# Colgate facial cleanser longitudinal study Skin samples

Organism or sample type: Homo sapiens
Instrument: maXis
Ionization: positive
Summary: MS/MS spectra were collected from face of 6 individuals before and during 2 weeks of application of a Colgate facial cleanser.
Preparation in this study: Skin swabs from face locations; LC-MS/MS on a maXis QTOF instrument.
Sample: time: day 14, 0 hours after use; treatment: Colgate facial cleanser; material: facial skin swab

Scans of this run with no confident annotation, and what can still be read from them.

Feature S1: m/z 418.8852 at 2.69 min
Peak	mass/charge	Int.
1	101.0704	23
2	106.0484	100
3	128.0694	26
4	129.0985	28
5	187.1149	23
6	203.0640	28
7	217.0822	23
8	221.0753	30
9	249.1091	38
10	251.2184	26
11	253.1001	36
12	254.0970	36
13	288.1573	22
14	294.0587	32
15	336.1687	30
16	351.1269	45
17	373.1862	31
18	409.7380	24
Fragments with one fitting formula: 106.0484 C3H8NO3+, 101.0704 C4H9N2O+.

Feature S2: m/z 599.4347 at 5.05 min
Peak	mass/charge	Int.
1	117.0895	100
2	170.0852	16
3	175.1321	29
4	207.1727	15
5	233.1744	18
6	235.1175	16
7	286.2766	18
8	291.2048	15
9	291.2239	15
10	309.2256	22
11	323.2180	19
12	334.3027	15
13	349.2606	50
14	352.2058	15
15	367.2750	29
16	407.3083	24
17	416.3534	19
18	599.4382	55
The ion is C30H63O11+. This scan alone may not settle the call.

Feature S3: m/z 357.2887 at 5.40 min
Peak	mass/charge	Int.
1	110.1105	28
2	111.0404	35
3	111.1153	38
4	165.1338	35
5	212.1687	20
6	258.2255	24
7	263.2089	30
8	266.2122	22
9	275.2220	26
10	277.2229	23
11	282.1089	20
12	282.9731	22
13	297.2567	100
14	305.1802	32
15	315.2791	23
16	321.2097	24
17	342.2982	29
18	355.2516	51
Mass differences fit C2H2O to 315.2791. Fragments with one fitting formula: 111.1153 C8H15+.
